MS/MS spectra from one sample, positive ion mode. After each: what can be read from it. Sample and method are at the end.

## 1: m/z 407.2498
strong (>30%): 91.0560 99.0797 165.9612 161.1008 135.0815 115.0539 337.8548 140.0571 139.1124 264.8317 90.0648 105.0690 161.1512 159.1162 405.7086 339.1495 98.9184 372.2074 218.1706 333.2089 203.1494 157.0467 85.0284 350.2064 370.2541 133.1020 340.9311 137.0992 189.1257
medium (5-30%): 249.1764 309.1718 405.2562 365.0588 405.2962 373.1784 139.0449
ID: By mass alone: 133.1020 C10H13+, 85.0284 C4H5O2+. Eluted at 280 s.

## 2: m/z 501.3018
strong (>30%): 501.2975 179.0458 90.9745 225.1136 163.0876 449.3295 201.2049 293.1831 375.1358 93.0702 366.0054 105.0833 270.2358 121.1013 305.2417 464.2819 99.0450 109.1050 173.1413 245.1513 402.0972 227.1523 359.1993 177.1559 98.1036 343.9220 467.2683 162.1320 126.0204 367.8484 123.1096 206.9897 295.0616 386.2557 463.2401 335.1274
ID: Best ion formula, uncertain: C22H41N6O7+. The call may need more than this one scan. Eluted at 276 s.

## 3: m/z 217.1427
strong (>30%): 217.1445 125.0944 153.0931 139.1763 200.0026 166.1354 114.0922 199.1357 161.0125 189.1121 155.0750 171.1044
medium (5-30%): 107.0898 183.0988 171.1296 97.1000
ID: Best ion formula, uncertain: C11H21O4+. Much of the strong signal is not assigned to this ion. Eluted at 265 s.

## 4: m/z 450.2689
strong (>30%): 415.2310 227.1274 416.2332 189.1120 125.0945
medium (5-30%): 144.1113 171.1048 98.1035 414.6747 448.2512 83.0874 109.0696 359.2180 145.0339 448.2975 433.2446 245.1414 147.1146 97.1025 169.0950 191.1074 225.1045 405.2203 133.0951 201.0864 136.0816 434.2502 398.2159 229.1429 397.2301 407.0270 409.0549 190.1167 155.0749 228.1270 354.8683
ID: Composition C21H40NO9+; not identified further. A better scan would help confirm this. Eluted at 269 s.

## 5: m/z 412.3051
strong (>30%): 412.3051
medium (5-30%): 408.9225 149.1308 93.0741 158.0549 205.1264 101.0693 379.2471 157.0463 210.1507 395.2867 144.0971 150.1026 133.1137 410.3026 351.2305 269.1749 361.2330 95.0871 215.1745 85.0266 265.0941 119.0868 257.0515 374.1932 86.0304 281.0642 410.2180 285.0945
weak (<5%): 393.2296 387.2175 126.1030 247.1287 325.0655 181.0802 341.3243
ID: Best ion formula, uncertain: C23H42NO5+. A better scan would help confirm this. Eluted at 272 s.

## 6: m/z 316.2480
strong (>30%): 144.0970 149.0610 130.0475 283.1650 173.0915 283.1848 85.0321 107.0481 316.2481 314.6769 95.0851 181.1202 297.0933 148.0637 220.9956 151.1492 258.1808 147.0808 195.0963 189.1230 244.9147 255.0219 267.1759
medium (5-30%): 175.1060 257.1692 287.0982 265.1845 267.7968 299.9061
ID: Best ion formula, uncertain: C17H34NO4+. A better scan would help confirm this. Much of the strong signal is not assigned to this ion. Eluted at 269 s.

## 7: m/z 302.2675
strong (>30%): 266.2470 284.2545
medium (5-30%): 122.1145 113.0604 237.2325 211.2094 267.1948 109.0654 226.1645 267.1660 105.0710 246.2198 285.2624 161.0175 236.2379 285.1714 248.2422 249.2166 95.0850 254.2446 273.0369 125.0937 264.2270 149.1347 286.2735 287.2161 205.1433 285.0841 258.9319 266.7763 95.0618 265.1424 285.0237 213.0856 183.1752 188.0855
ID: Composition C17H36NO3+; not identified further. A better scan would help confirm this. Much of the strong signal is not assigned to this ion. Eluted at 281 s.

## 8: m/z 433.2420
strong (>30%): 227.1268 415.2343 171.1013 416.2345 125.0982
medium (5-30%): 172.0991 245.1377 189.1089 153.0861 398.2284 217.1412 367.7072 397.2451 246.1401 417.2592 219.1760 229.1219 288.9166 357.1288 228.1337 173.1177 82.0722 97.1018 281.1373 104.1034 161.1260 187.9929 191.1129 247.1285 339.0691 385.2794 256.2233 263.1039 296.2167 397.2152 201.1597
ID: Best ion formula, uncertain: C21H37O9+. Eluted at 268 s.
Annotated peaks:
- 415.2343 = C21H35O8+
- 245.1377 = C12H21O5+
- 229.1219 = C15H17O2+
- 227.1268 = C12H19O4+
- 219.1760 = C15H23O+
- 217.1412 = C11H21O4+
- 173.1177 = C9H17O3+
- 171.1013 = C9H15O3+
- 97.1018 = C7H13+

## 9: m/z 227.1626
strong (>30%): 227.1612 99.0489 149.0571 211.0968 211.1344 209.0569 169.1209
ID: Best ion formula, uncertain: C11H24NaO3+. Another ion of the same compound would help confirm this. Eluted at 278 s.

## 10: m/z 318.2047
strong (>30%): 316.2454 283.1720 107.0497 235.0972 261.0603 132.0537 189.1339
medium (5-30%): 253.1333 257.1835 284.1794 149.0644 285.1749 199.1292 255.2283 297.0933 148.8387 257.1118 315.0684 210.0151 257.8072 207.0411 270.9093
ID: Best ion formula, uncertain: C19H28NO3+. A better scan would help confirm this. Much of the strong signal is not assigned to this ion. Eluted at 268 s.

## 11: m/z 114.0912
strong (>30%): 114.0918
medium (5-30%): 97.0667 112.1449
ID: Composition C6H12NO+; not identified further. A better scan would help confirm this. Eluted at 273 s.

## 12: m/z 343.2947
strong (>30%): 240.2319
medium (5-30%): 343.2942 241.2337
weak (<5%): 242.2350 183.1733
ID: Composition C19H39N2O3+; not identified further. A better scan would help confirm this. (p = 0.97). Eluted at 286 s.
Annotated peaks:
- 343.2942 = C19H39N2O3+ (precursor)
- 240.2319 = C15H30NO+
- 183.1733 = C12H23O+

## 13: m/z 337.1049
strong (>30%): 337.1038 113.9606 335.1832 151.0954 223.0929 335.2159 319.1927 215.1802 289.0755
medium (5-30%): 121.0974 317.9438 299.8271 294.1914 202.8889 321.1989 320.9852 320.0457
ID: Best ion formula, uncertain: C18H18NaO5+. Another ion of the same compound would help confirm this. Much of the strong signal is not assigned to this ion. Eluted at 267 s.

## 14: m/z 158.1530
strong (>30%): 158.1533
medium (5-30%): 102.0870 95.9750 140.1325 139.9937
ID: Best ion formula, uncertain: C9H20NO+. A better scan would help confirm this. Eluted at 271 s.

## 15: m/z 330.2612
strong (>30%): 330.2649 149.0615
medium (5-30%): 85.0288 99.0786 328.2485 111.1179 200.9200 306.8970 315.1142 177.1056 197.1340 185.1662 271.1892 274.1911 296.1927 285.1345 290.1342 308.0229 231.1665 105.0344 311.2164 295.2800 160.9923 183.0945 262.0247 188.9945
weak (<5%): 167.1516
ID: Best ion formula, uncertain: C18H36NO4+. A better scan would help confirm this. Much of the strong signal is not assigned to this ion. Eluted at 279 s.

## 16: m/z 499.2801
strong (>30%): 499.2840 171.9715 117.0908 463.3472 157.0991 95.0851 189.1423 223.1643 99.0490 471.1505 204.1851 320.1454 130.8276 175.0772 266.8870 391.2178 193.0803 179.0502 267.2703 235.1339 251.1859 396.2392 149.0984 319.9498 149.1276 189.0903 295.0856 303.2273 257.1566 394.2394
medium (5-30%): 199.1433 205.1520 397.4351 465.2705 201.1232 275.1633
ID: Best ion formula, uncertain: C25H43N2O6S+. A better scan would help confirm this. (p = 0.75). Eluted at 272 s.
Annotated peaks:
- 499.2840 = C25H43N2O6S+ (precursor)
- 303.2273 = C15H31N2O4+
- 275.1633 = C17H23O3+
- 267.2703 = C18H35O+
- 257.1566 = C14H25O2S+
- 251.1859 = C12H27O5+
- 223.1643 = C9H23N2O4+
- 201.1232 = C9H17N2O3+
- 199.1433 = C10H19N2O2+
- 189.1423 = C9H21N2S+
- 189.0903 = C12H13O2+
- 179.0502 = C13H7O+
- 175.0772 = C8H15O2S+
- 149.1276 = C6H17N2O2+
- 149.0984 = C7H17OS+
- 117.0908 = C6H13O2+
- 95.0851 = C7H11+

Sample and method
Source: Homo sapiens
Acquired on: maXis
Run details: material: skin swab, Armpit; method: C18 positive ESI, maXis Q-TOF; treatment: personal products resumed; time: week 9; clinical group: healthy
Dataset: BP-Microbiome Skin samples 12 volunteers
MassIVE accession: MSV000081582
